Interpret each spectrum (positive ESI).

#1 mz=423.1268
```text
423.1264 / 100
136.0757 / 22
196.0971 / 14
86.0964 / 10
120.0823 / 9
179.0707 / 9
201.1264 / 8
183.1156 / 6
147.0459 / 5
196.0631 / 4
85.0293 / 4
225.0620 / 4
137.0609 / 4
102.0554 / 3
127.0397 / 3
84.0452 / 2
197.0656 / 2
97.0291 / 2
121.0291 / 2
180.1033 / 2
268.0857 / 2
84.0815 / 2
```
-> By mass alone: 102.0554 C4H8NO2+, 86.0964 C5H12N+, 85.0293 C4H5O2+. Retention 2.1 min.

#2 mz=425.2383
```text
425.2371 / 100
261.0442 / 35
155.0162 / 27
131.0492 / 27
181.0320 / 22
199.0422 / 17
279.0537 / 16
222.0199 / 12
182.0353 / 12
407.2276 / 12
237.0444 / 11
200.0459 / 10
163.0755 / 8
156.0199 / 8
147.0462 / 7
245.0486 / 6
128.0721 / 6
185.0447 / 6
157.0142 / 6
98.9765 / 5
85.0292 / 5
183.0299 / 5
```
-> Precursor loses H2O to 407.2276. By mass alone: 85.0292 C4H5O2+. Retention 1.9 min.

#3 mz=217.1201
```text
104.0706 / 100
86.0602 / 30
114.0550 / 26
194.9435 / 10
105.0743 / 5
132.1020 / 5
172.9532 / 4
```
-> By mass alone: 114.0550 C5H8NO2+, 104.0706 C4H10NO2+, 86.0602 C4H8NO+. Retention 0.7 min.

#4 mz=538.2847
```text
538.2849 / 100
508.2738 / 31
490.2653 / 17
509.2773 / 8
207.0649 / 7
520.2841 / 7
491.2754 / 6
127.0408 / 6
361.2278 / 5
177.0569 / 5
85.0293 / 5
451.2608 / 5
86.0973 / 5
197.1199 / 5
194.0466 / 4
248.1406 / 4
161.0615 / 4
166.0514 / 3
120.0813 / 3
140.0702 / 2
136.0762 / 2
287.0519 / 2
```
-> Precursor loses CH2O to 508.2738. Ion formula probably C24H44NO12+. The call may need more than this one scan. Retention 2.0 min.

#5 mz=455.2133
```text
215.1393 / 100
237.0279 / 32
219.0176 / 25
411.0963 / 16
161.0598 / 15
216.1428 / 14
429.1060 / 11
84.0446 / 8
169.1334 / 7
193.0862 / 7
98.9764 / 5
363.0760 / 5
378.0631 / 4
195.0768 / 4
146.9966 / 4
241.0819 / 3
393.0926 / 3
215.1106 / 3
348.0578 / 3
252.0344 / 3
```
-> Ion C20H31N4O8+, likely [M+H]+ of C20H30N4O8; structure open. Retention 1.7 min.

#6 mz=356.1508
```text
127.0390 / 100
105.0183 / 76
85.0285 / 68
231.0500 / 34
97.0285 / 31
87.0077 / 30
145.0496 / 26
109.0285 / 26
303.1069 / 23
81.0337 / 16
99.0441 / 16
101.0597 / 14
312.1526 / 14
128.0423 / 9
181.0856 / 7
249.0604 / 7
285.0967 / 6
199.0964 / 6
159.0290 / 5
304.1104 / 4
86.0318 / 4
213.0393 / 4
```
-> By mass alone: 105.0183 C3H5O4+, 87.0077 C3H3O3+, 85.0285 C4H5O2+. Ranked ion formulas (unconfirmed): C20H22NO5+ (76% of fragment height). Retention 0.7 min.

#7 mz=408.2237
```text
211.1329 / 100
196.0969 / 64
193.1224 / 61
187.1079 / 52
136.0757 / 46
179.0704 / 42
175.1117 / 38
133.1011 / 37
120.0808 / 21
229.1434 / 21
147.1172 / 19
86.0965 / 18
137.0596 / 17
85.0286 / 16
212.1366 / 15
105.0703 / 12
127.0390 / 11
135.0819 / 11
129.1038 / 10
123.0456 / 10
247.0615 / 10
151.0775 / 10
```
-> Ion formula probably C18H34NO9+. Retention 2.0 min.

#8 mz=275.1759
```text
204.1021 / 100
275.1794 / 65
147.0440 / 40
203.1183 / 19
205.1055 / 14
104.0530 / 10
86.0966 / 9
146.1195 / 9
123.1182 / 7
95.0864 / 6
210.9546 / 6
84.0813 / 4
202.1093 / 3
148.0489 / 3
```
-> Ranked ion formulas (unconfirmed): C16H23N2O2+ (52% of fragment height). Top candidate: [M+H]+ of C16H22N2O2. Assuming C16H23N2O2+: main product ions: 204.1021 C12H14NO2+, 203.1183 C12H15N2O+, 147.0440 C9H7O2+. Retention 2.5 min.

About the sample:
Organism: Zea mays with Bacillus subtilis
Mass spectrometer: Q-Exactive
Preparation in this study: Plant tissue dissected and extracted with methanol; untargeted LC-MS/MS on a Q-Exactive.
Extract: methanol
Treatment: Bacillus subtilis inoculation
Material: corn plant tissue
Data set: Corn-Bacillus Interaction V
